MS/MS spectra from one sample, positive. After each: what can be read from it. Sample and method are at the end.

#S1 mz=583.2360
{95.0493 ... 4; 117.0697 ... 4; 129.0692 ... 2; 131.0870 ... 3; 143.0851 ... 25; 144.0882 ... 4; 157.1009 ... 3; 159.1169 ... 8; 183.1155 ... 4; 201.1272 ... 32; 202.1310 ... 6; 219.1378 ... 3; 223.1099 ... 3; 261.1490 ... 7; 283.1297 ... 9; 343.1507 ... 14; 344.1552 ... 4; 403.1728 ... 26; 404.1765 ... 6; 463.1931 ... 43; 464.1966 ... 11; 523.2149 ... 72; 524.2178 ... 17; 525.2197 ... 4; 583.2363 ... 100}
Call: Likely formula C26H40O13 ([M+Na]+, ion C26H40NaO13+). RT = 5.0 min.
Peak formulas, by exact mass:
  95.0493 C6H7O+
  131.0870 C10H11+
  223.1099 C14H16NaO+
  283.1297 C16H20NaO3+
  343.1507 C18H24NaO5+
  403.1728 C20H28NaO7+
  463.1931 C22H32NaO9+
  523.2149 C24H36NaO11+ loss of C2H4O2
  583.2363 C26H40NaO13+ (precursor)

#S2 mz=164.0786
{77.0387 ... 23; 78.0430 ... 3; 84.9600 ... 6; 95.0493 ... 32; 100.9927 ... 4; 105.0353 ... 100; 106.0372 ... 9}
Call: Composition C10H11O2+; not identified further. The selected precursor is its M+1 isotope peak. RT = 5.1 min

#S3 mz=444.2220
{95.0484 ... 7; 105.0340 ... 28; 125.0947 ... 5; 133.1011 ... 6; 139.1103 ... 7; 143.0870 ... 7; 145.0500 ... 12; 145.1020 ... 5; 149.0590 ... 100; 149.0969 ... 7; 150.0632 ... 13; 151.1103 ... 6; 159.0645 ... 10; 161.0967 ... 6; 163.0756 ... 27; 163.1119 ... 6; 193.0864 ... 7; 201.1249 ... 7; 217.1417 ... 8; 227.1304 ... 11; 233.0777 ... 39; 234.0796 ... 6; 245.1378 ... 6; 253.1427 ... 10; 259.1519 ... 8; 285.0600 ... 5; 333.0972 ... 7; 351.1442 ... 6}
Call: Likely formula C21H30O9 ([M+NH4]+, ion C21H34NO9+). This scan alone may not settle the call. RT = 5.1 min.
Peak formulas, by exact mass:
  95.0484 C6H7O+
  105.0340 C7H5O+
  133.1011 C10H13+
  143.0870 C11H11+
  145.0500 C6H9O4+
  145.1020 C11H13+
  149.0590 C9H9O2+
  149.0969 C10H13O+
  159.0645 C7H11O4+
  161.0967 C11H13O+
  163.0756 C10H11O2+
  163.1119 C11H15O+
  193.0864 C11H13O3+
  227.1304 C12H19O4+
  245.1378 C12H21O5+
  253.1427 C14H21O4+
  285.0600 C12H13O8+
  351.1442 C18H23O7+ loss of C3H11NO2

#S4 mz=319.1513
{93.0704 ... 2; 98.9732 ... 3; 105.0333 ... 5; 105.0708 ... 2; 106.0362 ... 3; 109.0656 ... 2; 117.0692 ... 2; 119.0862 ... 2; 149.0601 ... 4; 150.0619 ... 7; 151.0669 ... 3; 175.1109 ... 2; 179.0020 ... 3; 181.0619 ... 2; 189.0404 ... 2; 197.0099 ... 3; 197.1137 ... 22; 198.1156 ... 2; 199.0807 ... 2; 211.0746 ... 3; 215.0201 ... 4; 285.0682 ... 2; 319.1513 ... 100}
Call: Composition C16H24NaO5+; not identified further. This scan alone may not settle the call. RT = 5.1 min

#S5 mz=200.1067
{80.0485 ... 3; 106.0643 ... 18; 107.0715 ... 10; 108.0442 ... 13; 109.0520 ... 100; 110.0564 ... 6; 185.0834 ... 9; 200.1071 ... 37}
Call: [M+H]+ of C13H13NO; a weak lead is 3-(4-methylanilino)phenol, Cc1ccc(Nc2cccc(O)c2)cc1 or something close to it. Class: Benzene and substituted derivatives. RT = 5.1 min.
Peak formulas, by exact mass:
  106.0643 C7H8N+ loss of C6H6O
  108.0442 C6H6NO+ loss of C7H8
  200.1071 C13H14NO+ (precursor)

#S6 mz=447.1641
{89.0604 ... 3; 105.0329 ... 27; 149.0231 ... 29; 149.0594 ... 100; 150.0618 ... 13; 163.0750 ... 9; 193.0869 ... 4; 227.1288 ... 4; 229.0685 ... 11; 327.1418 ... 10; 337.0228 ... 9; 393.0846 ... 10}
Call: Best ion formula, uncertain: C23H27O9+. Class: Benzene and substituted derivatives. RT = 5.2 min.
Peak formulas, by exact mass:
  105.0329 C7H5O+
  149.0231 C8H5O3+
  149.0594 C9H9O2+
  163.0750 C10H11O2+
  229.0685 C17H9O+
Possible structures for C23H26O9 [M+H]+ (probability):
  0.13 O=C(OCCOCCOCCOCCOC(=O)c1ccccc1C(=O)O)c1ccccc1 (in silico)
  0.06 O=C(OCCOCCOC(=O)c1ccccc1C(=O)OCCOCCO)c1ccccc1 (in silico)
  0.81 something else

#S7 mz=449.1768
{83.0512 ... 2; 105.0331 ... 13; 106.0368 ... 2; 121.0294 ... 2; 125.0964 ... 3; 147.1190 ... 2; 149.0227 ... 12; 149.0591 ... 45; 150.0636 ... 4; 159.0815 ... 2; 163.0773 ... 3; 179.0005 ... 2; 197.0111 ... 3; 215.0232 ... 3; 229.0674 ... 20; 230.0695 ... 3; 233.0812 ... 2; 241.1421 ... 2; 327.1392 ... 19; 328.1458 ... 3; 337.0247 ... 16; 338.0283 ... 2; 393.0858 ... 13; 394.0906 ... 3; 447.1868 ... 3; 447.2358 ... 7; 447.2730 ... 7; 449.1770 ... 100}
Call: Best ion formula, uncertain: C21H30NaO9+. This scan alone may not settle the call. RT = 5.2 min.
Peak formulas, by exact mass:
  83.0512 C5H7O+
  125.0964 C8H13O+
  163.0773 C10H11O2+
  197.0111 C8H5O6+
  449.1770 C21H30NaO9+ (precursor)

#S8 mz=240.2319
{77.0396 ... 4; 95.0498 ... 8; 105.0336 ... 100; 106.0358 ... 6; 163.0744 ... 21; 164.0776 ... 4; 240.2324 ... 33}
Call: Composition C15H30NO+; not identified further. This scan alone may not settle the call. RT = 5.2 min

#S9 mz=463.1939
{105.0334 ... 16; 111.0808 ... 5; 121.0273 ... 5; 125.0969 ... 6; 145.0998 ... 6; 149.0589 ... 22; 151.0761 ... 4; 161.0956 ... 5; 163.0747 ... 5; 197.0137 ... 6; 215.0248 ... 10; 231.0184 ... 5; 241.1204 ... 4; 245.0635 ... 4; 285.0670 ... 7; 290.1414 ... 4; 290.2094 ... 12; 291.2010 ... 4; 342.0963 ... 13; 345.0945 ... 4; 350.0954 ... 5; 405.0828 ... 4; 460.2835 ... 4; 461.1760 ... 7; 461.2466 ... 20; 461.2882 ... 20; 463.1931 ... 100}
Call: Likely formula C22H32O9 ([M+Na]+, ion C22H32NaO9+). This scan alone may not settle the call. RT = 5.2 min.
Peak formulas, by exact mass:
  111.0808 C7H11O+
  125.0969 C8H13O+
  151.0761 C9H11O2+
  241.1204 C14H18NaO2+
  345.0945 C16H18NaO7+
  463.1931 C22H32NaO9+ (precursor)

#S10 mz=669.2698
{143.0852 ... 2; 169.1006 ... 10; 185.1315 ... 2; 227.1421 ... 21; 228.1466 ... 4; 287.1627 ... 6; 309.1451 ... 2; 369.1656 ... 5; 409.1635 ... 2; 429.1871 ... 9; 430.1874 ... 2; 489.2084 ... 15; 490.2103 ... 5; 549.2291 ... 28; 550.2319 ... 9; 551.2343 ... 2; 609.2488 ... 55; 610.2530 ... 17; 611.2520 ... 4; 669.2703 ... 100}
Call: Best ion formula, uncertain: C30H46NaO15+. This scan alone may not settle the call. RT = 5.3 min.
Peak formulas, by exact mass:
  309.1451 C18H22NaO3+
  369.1656 C20H26NaO5+
  429.1871 C22H30NaO7+
  489.2084 C24H34NaO9+
  549.2291 C26H38NaO11+
  609.2488 C28H42NaO13+ loss of C2H4O2
  669.2703 C30H46NaO15+ (precursor)

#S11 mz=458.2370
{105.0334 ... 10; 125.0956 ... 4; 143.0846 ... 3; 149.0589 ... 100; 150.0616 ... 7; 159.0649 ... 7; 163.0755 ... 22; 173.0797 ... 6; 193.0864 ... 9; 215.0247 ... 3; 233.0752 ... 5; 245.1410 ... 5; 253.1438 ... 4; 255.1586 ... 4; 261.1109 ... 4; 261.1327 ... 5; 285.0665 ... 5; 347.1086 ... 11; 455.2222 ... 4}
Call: Likely formula C22H32O9 ([M+NH4]+, ion C22H36NO9+). This scan alone may not settle the call. RT = 5.4 min.
Peak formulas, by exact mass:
  105.0334 C7H5O+
  125.0956 C8H13O+
  149.0589 C9H9O2+
  159.0649 C7H11O4+
  163.0755 C10H11O2+
  193.0864 C11H13O3+
  245.1410 C12H21O5+
  255.1586 C14H23O4+
  261.1327 C12H21O6+

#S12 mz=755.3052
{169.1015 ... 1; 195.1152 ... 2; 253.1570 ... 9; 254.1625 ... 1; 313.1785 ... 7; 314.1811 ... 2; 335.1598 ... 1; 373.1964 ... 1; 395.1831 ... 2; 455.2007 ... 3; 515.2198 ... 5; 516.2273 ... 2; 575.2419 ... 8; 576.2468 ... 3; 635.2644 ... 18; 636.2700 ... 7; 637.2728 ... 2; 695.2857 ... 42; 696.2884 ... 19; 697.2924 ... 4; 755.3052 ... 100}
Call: Best ion formula, uncertain: C34H52NaO17+. RT = 5.5 min.
Peak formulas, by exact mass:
  253.1570 C16H22NaO+
  515.2198 C24H35O12+
  575.2419 C26H39O14+
  695.2857 C32H48NaO15+ loss of C2H4O2

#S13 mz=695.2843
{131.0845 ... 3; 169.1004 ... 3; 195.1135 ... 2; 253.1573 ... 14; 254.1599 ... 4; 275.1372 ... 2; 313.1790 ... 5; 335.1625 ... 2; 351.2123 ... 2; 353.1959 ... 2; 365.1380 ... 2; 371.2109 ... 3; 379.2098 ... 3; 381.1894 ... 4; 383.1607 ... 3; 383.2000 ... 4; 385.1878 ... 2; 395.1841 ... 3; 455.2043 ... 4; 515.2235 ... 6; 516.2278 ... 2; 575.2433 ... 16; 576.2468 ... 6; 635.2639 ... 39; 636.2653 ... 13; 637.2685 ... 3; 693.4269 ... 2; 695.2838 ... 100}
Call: Mass differences fit C2H4O2 to 635.2639, C6H12O6 to 515.2235. Formula: undetermined. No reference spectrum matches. RT = 5.5 min

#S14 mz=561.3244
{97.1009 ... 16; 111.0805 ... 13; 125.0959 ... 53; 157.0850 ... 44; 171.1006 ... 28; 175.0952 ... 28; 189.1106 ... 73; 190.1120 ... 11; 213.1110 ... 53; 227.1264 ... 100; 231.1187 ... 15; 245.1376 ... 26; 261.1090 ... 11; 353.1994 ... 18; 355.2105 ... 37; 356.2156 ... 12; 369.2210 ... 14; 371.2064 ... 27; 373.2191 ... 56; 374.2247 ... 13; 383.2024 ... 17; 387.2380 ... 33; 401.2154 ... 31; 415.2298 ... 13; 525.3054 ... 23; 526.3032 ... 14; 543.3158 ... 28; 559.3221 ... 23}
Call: Composition C28H49O11+; not identified further. RT = 5.5 min

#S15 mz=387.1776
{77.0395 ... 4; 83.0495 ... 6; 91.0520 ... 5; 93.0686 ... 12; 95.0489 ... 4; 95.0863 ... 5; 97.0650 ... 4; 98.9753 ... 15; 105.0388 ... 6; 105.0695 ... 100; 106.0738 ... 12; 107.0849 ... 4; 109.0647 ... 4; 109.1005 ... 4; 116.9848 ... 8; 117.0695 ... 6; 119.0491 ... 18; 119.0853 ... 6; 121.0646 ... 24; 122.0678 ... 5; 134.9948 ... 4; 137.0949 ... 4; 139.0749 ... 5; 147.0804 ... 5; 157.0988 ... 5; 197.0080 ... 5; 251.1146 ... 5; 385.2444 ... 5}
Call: Likely formula C22H26O6 ([M+H]+, ion C22H27O6+). RT = 5.6 min.
Peak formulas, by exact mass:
  83.0495 C5H7O+
  93.0686 C7H9+
  95.0489 C6H7O+
  95.0863 C7H11+
  105.0695 C8H9+
  107.0849 C8H11+
  117.0695 C9H9+
  119.0491 C8H7O+
  119.0853 C9H11+
  121.0646 C8H9O+
  134.9948 C3H3O6+
  139.0749 C8H11O2+
  147.0804 C10H11O+
  197.0080 C8H5O6+
Possible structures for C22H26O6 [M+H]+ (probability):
  0.51 Cc1ccc(C2OC3COC(c4ccc(C)cc4)OC3C(C(O)CO)O2)cc1
  0.05 Cc1ccc(C2OCC(C3OC(c4ccc(C)cc4)OC3C(O)CO)O2)cc1
  0.04 Cc1ccc(C2OCC(C(O)C(O)C3COC(c4ccc(C)cc4)O3)O2)cc1
  0.40 something else

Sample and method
Species: Homo sapiens
Mass spectrometer: maXis
Preparation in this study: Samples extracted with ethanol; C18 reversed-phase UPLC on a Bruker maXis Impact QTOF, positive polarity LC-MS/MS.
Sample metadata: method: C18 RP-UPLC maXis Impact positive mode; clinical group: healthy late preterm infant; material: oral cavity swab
